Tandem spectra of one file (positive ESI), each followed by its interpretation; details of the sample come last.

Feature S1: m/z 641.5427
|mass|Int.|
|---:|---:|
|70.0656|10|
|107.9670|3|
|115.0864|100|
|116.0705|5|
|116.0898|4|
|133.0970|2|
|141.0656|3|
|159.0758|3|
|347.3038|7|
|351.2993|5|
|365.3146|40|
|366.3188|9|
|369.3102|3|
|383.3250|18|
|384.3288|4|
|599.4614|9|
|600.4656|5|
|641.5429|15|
Fragments with one fitting formula: 115.0864 C5H11N2O+, 70.0656 C4H8N+. RT = 18.4 min

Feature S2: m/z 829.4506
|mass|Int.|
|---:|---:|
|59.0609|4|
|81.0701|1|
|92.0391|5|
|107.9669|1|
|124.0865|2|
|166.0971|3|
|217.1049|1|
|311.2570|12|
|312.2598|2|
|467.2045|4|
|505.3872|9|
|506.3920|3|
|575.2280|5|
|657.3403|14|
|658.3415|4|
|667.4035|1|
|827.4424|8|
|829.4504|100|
Fragments with one fitting formula: 124.0865 C6H10N3+, 81.0701 C6H9+, 59.0609 C2H7N2+. RT = 19.2 min

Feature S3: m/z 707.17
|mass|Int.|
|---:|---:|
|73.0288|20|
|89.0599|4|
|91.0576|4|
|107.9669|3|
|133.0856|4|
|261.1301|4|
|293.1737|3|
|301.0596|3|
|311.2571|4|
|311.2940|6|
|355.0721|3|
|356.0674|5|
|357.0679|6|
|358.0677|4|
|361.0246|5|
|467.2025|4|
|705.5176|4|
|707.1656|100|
Fragments with one fitting formula: 89.0599 C4H9O2+, 73.0288 C3H5O2+. Commonly read as 89.0599 (polyethylene glycol unit), though other structures fit. RT = 19.4 min

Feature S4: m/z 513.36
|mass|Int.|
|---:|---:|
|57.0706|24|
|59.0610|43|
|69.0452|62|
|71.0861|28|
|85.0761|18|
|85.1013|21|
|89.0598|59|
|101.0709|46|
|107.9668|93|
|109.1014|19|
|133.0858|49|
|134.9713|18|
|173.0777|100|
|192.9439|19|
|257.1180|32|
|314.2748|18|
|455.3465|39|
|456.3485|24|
Fragments with one fitting formula: 109.1014 C8H13+, 101.0709 C4H9N2O+, 89.0598 C4H9O2+, 85.1013 C6H13+, 85.0761 C4H9N2+, 71.0861 C5H11+, 69.0452 C3H5N2+, 59.0610 C2H7N2+, 57.0706 C4H9+. Commonly read as 89.0598 (polyethylene glycol unit), though other structures fit. RT = 18.8 min

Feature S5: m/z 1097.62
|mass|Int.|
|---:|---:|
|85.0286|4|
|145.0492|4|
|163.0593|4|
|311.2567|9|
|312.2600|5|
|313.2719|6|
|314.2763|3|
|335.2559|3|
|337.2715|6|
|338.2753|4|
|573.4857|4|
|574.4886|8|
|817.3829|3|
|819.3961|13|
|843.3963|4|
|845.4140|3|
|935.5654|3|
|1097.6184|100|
Fragments with one fitting formula: 85.0286 C4H5O2+. RT = 18.7 min

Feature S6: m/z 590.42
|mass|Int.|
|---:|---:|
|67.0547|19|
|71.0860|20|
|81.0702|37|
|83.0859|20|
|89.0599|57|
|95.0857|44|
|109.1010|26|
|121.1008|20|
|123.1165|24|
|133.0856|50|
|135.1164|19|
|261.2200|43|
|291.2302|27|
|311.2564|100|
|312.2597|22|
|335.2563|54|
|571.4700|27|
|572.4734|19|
Fragments with one fitting formula: 135.1164 C10H15+, 123.1165 C9H15+, 121.1008 C9H13+, 109.1010 C8H13+, 95.0857 C7H11+, 89.0599 C4H9O2+, 83.0859 C6H11+, 81.0702 C6H9+, 71.0860 C5H11+, 67.0547 C5H7+. Commonly read as 89.0599 (polyethylene glycol unit), though other structures fit. RT = 18.9 min

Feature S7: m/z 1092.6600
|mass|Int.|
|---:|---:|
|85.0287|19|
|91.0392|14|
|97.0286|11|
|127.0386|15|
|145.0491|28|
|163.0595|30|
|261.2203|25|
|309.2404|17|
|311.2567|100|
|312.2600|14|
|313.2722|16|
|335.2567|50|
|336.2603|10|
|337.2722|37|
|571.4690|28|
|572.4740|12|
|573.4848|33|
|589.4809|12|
Fragments with one fitting formula: 97.0286 C5H5O2+, 91.0392 C3H7O3+, 85.0287 C4H5O2+. RT = 18.7 min

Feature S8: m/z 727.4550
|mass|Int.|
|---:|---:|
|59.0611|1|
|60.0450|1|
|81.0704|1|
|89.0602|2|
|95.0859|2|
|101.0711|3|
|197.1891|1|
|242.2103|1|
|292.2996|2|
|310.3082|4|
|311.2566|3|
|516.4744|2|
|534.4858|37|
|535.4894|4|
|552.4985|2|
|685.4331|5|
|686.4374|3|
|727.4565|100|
Fragments with one fitting formula: 101.0711 C4H9N2O+, 95.0859 C7H11+, 89.0602 C4H9O2+. RT = 18.8 min

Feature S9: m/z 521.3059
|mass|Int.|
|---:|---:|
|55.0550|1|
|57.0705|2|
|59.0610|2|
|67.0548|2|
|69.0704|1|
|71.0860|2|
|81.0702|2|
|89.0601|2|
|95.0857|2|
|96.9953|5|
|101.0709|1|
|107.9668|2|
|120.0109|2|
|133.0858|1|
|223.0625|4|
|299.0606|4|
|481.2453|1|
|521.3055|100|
Fragments with one fitting formula: 101.0709 C4H9N2O+, 95.0857 C7H11+, 89.0601 C4H9O2+, 81.0702 C6H9+, 71.0860 C5H11+, 69.0704 C5H9+, 67.0548 C5H7+, 59.0610 C2H7N2+, 57.0705 C4H9+, 55.0550 C4H7+. Commonly read as 89.0601 (polyethylene glycol unit), though other structures fit. RT = 19.0 min

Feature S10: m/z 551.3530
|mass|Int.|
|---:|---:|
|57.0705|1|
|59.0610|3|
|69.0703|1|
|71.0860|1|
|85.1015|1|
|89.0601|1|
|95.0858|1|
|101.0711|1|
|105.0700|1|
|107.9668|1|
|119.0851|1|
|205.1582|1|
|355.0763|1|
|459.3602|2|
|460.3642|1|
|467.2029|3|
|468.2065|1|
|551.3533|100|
Fragments with one fitting formula: 105.0700 C8H9+, 101.0711 C4H9N2O+, 95.0858 C7H11+, 89.0601 C4H9O2+, 85.1015 C6H13+, 71.0860 C5H11+, 69.0703 C5H9+, 59.0610 C2H7N2+, 57.0705 C4H9+. Commonly read as 89.0601 (polyethylene glycol unit), though other structures fit. RT = 19.0 min

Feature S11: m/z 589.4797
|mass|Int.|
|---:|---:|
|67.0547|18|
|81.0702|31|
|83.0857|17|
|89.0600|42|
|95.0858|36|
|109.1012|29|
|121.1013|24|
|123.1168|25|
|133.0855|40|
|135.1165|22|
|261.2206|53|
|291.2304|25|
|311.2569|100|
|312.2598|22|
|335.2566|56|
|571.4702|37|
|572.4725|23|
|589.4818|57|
Fragments with one fitting formula: 135.1165 C10H15+, 123.1168 C9H15+, 121.1013 C9H13+, 109.1012 C8H13+, 95.0858 C7H11+, 89.0600 C4H9O2+, 83.0857 C6H11+, 81.0702 C6H9+, 67.0547 C5H7+. Commonly read as 89.0600 (polyethylene glycol unit), though other structures fit. RT = 19.0 min

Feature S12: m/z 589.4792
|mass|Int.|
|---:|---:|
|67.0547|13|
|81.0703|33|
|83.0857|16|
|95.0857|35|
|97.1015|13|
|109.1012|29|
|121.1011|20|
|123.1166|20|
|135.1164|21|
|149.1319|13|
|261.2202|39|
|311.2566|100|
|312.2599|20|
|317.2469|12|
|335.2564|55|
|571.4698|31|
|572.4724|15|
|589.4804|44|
Fragments with one fitting formula: 123.1166 C9H15+, 121.1011 C9H13+, 109.1012 C8H13+, 97.1015 C7H13+, 95.0857 C7H11+, 83.0857 C6H11+, 81.0703 C6H9+, 67.0547 C5H7+. RT = 19.4 min

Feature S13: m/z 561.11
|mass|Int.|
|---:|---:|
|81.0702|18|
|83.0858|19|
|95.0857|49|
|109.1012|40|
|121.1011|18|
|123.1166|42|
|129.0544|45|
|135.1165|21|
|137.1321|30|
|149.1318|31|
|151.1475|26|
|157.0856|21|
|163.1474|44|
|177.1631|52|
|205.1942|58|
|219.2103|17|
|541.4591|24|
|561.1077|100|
Fragments with one fitting formula: 137.1321 C10H17+, 135.1165 C10H15+, 123.1166 C9H15+, 121.1011 C9H13+, 109.1012 C8H13+, 95.0857 C7H11+, 83.0858 C6H11+, 81.0702 C6H9+. RT = 18.6 min

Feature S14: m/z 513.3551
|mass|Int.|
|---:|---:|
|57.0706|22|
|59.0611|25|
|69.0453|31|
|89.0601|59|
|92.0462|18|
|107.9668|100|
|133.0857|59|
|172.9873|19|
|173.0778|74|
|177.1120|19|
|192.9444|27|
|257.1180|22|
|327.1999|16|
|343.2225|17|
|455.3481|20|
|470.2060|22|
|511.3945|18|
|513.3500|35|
Fragments with one fitting formula: 89.0601 C4H9O2+, 69.0453 C3H5N2+, 59.0611 C2H7N2+, 57.0706 C4H9+. Commonly read as 89.0601 (polyethylene glycol unit), though other structures fit. RT = 19.6 min

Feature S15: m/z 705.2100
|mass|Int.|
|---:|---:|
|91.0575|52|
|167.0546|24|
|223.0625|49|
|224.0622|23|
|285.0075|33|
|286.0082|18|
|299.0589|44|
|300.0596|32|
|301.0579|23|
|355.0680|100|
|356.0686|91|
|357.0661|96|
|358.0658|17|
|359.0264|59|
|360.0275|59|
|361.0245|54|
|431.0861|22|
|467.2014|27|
No annotation. RT = 19.7 min

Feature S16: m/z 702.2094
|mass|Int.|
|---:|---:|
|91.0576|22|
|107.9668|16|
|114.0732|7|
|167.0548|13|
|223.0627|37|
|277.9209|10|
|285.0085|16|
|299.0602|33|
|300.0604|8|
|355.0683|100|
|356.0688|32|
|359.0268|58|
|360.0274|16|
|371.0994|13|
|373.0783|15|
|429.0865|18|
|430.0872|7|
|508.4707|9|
Likely siloxane background ion. Estimated probability 0.95. RT = 19.4 min

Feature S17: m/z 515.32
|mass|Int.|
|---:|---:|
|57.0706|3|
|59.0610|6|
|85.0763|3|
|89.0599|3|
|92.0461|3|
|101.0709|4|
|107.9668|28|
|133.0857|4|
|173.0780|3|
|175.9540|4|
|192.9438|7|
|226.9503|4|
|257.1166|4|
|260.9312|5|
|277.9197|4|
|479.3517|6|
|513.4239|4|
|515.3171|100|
Fragments with one fitting formula: 101.0709 C4H9N2O+, 89.0599 C4H9O2+, 85.0763 C4H9N2+, 59.0610 C2H7N2+, 57.0706 C4H9+. RT = 18.8 min

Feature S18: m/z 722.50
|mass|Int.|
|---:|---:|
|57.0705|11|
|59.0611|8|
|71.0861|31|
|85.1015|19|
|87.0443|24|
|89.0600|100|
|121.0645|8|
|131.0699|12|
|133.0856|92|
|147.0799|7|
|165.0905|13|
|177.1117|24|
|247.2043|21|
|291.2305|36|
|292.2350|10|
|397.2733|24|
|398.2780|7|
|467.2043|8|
Fragments with one fitting formula: 89.0600 C4H9O2+, 87.0443 C4H7O2+, 85.1015 C6H13+, 71.0861 C5H11+, 59.0611 C2H7N2+, 57.0705 C4H9+. Commonly read as 89.0600 (polyethylene glycol unit), though other structures fit. RT = 18.8 min

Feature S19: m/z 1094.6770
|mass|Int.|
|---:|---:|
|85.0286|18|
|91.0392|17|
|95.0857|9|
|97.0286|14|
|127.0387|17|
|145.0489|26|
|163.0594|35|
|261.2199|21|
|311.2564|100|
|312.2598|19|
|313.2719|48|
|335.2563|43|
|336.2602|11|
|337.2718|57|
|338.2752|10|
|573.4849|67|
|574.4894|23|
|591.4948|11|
Fragments with one fitting formula: 97.0286 C5H5O2+, 95.0857 C7H11+, 91.0392 C3H7O3+, 85.0286 C4H5O2+. RT = 18.7 min

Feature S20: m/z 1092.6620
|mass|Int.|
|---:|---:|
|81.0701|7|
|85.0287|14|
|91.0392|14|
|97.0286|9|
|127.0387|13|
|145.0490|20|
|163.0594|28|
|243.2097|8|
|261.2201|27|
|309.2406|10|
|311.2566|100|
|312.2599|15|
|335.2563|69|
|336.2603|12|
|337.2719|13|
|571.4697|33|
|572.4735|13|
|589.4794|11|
Fragments with one fitting formula: 97.0286 C5H5O2+, 91.0392 C3H7O3+, 85.0287 C4H5O2+, 81.0701 C6H9+. RT = 19.7 min

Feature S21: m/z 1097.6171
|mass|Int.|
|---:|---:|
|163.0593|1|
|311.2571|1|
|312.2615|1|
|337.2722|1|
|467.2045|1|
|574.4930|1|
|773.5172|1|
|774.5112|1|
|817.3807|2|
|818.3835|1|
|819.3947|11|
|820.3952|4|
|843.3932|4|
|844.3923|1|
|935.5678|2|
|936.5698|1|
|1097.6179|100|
No annotation. RT = 19.6 min

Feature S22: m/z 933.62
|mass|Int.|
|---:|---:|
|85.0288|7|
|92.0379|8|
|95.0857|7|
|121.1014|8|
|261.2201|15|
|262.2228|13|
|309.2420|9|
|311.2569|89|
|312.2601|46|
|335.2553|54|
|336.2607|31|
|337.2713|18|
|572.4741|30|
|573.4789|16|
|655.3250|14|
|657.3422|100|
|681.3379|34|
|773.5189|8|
Fragments with one fitting formula: 121.1014 C9H13+, 95.0857 C7H11+, 85.0288 C4H5O2+. RT = 19.0 min

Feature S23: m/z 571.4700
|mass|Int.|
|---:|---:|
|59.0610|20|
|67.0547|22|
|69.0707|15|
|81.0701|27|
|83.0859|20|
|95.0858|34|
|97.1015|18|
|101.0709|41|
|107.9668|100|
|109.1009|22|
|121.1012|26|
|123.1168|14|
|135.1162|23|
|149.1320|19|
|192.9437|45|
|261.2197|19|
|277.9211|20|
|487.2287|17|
Fragments with one fitting formula: 123.1168 C9H15+, 121.1012 C9H13+, 109.1009 C8H13+, 101.0709 C4H9N2O+, 97.1015 C7H13+, 95.0858 C7H11+, 83.0859 C6H11+, 81.0701 C6H9+, 69.0707 C5H9+, 67.0547 C5H7+, 59.0610 C2H7N2+. RT = 19.1 min

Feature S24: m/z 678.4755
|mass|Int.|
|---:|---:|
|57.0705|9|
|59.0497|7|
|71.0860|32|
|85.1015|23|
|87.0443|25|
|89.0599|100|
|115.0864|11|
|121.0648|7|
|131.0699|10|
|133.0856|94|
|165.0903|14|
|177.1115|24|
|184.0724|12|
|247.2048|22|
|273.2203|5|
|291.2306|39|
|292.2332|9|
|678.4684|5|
Fragments with one fitting formula: 115.0864 C5H11N2O+, 89.0599 C4H9O2+, 87.0443 C4H7O2+, 85.1015 C6H13+, 71.0860 C5H11+, 59.0497 C3H7O+, 57.0705 C4H9+. Commonly read as 89.0599 (polyethylene glycol unit), though other structures fit. RT = 18.9 min

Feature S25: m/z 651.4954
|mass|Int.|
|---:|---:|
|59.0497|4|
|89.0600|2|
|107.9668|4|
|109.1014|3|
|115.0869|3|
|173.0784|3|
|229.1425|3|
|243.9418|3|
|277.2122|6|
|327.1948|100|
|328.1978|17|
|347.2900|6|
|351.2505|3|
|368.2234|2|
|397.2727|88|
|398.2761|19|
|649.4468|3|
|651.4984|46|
No annotation. RT = 19.3 min

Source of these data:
Species: Nostoc punctiforme
Mass spectrometer: Q Exactive
Preparation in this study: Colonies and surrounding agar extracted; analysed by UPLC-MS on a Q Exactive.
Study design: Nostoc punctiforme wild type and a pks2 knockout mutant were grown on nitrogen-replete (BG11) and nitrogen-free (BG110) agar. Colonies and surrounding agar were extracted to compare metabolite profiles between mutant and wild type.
Sample: extract: agar surrounding colonies; strain: ATCC 29133 (PCC 73102); genotype: wild type
Project: Nostoc punctiforme ATCC 29133
MassIVE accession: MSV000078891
